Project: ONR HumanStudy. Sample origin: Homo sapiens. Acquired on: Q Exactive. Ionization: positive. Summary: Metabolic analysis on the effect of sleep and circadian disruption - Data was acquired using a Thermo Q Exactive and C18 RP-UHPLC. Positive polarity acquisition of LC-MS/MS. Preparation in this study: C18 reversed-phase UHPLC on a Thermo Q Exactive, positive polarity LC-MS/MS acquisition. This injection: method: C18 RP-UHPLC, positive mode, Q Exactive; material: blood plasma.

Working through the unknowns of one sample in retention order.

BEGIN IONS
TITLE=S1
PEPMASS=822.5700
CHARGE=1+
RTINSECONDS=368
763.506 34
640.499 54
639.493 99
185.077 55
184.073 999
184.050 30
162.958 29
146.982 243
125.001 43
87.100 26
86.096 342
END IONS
Fragment formulas: 184.073 C5H15NO4P+, 86.096 C5H12N+. Likely formula C46H80NO9P ([M+H]+, ion C46H81NO9P+). Class: Glycerophospholipids. Confidence 0.87.

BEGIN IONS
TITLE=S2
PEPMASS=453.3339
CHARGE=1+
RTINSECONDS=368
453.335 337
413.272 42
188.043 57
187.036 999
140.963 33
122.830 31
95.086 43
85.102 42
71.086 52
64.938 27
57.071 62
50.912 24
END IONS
By mass alone: 71.086 C5H11+, 57.071 C4H9+. No formula scored well. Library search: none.

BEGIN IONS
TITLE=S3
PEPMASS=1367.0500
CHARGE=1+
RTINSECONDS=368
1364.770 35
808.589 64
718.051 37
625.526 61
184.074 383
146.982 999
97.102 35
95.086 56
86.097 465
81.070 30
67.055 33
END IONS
By mass alone: 95.086 C7H11+, 86.097 C5H12N+. No formula scored well. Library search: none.

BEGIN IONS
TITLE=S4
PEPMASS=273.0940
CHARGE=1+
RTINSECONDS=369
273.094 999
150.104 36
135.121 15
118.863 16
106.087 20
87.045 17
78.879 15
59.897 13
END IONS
Best ion formula, uncertain: C10H18NaO7+. This ion alone may not settle the call.

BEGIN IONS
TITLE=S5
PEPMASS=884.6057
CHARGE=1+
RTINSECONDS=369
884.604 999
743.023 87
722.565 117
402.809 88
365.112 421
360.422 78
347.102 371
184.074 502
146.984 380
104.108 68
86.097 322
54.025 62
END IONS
By mass alone: 104.108 C5H14NO+, 86.097 C5H12N+. No formula scored well. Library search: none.

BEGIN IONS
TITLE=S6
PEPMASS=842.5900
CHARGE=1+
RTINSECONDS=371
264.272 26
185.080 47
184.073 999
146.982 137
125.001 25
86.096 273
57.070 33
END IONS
Fragments: 184.073 C5H15NO4P+, 86.096 C5H12N+. A weak lead: PC 38:4;O2, C46H84NO10P, [M+H]+. Confidence 0.55.

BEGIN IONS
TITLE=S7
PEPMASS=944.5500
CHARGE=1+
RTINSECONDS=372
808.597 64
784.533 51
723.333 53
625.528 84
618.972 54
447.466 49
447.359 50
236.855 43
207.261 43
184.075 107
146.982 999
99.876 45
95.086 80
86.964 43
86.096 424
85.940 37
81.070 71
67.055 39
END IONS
By mass alone: 95.086 C7H11+, 86.096 C5H12N+, 81.070 C6H9+. No formula scored well. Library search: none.

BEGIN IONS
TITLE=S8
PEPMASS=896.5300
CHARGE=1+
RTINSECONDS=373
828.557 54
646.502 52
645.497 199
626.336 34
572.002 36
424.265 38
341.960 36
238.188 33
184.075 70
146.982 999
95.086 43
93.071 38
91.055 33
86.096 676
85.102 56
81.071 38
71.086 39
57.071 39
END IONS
By mass alone: 86.096 C5H12N+, 85.102 C6H13+. No formula scored well. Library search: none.

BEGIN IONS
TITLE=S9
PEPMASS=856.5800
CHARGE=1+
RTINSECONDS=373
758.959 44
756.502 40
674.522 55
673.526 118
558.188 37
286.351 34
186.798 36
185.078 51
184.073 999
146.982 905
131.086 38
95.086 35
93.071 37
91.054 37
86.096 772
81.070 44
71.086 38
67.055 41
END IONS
Fragments: 146.982 C2H5NaO4P+, 86.096 C5H12N+. Best ion formula, uncertain: C48H84NNaO8P+. Class: Glycerophospholipids. Confidence 0.52.

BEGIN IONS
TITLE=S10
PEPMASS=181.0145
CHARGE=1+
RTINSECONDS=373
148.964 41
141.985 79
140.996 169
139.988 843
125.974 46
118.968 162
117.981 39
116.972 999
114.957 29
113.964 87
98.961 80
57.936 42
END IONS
Likely inorganic or metal-containing ion. Confidence 0.80.

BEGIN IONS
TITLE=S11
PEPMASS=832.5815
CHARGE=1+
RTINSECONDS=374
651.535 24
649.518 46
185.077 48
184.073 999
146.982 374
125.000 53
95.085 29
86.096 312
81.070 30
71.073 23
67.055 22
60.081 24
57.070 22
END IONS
Best ion formula, uncertain: C46H84NNaO8P+. Class: Glycerophospholipids. Confidence 0.81.

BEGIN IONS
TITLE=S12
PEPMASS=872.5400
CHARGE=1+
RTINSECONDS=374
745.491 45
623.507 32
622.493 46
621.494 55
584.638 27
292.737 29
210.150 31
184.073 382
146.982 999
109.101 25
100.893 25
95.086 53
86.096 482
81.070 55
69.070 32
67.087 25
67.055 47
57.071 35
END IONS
By mass alone: 95.086 C7H11+, 86.096 C5H12N+, 81.070 C6H9+. No formula scored well. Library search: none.

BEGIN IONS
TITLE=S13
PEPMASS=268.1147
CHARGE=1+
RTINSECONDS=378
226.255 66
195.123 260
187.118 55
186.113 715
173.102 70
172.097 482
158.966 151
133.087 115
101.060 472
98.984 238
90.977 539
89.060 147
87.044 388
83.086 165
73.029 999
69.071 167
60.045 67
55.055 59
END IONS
By mass alone: 89.060 C4H9O2+, 87.044 C4H7O2+, 83.086 C6H11+, 73.029 C3H5O2+, 69.071 C5H9+, 60.045 C2H6NO+, 55.055 C4H7+. No formula scored well. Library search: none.

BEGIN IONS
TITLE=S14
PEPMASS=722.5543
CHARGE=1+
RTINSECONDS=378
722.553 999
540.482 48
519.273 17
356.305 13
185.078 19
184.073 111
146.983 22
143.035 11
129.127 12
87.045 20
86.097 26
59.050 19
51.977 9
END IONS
By mass alone: 87.045 C4H7O2+, 86.097 C5H12N+, 59.050 C3H7O+. No formula scored well. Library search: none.

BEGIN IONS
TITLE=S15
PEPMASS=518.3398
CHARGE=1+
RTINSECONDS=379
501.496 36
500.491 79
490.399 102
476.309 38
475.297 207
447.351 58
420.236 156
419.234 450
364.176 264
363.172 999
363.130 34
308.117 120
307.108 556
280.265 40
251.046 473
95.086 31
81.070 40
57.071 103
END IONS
Peaks explained: 475.297 C28H44O4P+, 419.234 C24H36O4P+, 363.172 C20H28O4P+, 307.108 C16H20O4P+, 251.046 C12H12O4P+, 57.071 C4H9+. Best ion formula, uncertain: C30H49NO4P+. Confidence 0.70.

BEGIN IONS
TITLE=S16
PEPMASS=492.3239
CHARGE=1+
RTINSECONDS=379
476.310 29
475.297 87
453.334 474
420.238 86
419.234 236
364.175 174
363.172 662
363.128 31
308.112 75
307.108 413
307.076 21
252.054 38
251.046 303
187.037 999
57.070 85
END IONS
Peaks explained: 475.297 C28H44O4P+, 419.234 C24H36O4P+, 363.172 C20H28O4P+, 307.108 C16H20O4P+, 251.046 C12H12O4P+, 57.070 C4H9+. Best ion formula, uncertain: C28H47NO4P+. Some main peaks are unassigned, so the spectrum may be mixed.

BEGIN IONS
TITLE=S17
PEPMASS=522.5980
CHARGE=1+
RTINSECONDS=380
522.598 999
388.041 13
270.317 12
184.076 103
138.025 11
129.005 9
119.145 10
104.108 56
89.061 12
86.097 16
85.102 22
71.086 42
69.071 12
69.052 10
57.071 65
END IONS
By mass alone: 104.108 C5H14NO+, 89.061 C4H9O2+, 86.097 C5H12N+, 85.102 C6H13+, 71.086 C5H11+, 69.071 C5H9+, 57.071 C4H9+. No formula scored well. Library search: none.

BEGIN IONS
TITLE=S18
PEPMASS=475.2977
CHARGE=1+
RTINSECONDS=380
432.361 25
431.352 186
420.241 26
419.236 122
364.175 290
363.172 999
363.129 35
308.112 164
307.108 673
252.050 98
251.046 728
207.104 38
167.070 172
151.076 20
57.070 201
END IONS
Neutral losses: C4H8 to 419.236. Fragment formulas: 363.172 C20H28O4P+, 251.046 C12H12O4P+. Likely formula C28H43O4P ([M+H]+, ion C28H44O4P+). Class: Organic phosphoric acids and derivatives. Confidence 0.88.
Candidates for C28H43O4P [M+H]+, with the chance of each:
- bis(2,4-ditert-butylphenyl) hydrogen phosphate, CC(C)(C)c1ccc(OP(=O)(O)Oc2ccc(C(C)(C)C)cc2C(C)(C)C)c(C(C)(C)C)c1 0.30
- bis(2,6-ditert-butylphenyl) hydrogen phosphate, CC(C)(C)c1cccc(C(C)(C)C)c1OP(=O)(O)Oc1c(C(C)(C)C)cccc1C(C)(C)C 0.07
- CC(C)(C)CC(C)(C)c1ccc(OP(=O)(O)Oc2ccc(C(C)(C)CC(C)(C)C)cc2)cc1 0.04
- bis(3,5-ditert-butylphenyl) hydrogen phosphate, CC(C)(C)c1cc(OP(=O)(O)Oc2cc(C(C)(C)C)cc(C(C)(C)C)c2)cc(C(C)(C)C)c1 0.03
- something else 0.56

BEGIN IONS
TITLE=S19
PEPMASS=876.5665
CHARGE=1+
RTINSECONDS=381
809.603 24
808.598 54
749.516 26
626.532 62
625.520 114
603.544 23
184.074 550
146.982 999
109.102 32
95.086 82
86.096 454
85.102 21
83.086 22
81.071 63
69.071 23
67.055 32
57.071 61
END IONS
By mass alone: 95.086 C7H11+, 86.096 C5H12N+, 81.071 C6H9+, 57.071 C4H9+. No formula scored well. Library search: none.

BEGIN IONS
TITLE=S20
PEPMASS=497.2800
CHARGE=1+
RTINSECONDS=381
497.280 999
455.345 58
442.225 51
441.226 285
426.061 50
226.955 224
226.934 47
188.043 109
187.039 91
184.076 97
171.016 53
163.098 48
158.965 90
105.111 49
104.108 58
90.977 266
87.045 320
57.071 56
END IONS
By mass alone: 87.045 C4H7O2+, 57.071 C4H9+. No formula scored well. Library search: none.

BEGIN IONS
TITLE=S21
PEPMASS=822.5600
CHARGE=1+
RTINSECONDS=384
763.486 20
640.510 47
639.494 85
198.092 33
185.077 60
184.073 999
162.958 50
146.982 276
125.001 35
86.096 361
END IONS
Best ion formula, uncertain: C44H82NNaO9P+. This ion alone may not settle the call. Confidence 0.81.

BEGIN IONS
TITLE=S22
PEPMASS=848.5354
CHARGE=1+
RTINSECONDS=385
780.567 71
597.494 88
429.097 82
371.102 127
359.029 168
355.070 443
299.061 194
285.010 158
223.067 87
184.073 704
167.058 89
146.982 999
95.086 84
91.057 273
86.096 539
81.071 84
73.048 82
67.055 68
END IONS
Best ion formula, uncertain: C45H80NNaO10P+. This ion alone may not settle the call. Confidence 0.53.

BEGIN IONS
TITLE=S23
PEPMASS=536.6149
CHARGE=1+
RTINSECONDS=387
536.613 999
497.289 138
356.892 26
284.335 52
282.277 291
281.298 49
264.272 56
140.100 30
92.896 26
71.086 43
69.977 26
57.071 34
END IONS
By mass alone: 71.086 C5H11+, 57.071 C4H9+. No formula scored well. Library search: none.

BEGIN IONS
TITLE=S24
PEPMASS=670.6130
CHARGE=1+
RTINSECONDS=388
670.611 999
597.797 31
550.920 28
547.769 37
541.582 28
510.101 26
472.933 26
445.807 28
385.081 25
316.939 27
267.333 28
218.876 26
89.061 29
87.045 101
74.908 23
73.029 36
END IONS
The ion is C42H81NNaO3+. This ion alone may not settle the call.

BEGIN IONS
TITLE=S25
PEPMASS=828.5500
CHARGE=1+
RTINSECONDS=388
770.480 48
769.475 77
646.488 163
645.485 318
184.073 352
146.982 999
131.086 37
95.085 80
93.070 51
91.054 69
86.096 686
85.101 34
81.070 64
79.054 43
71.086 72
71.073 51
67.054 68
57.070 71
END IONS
Fragments: 769.475 C43H71NaO8P+, 146.982 C2H5NaO4P+, 95.085 C7H11+, 86.096 C5H12N+, 71.086 C5H11+, 57.070 C4H9+. Likely formula C46H80NO8P ([M+Na]+, ion C46H80NNaO8P+). Class: Glycerophospholipids. Confidence 0.84.
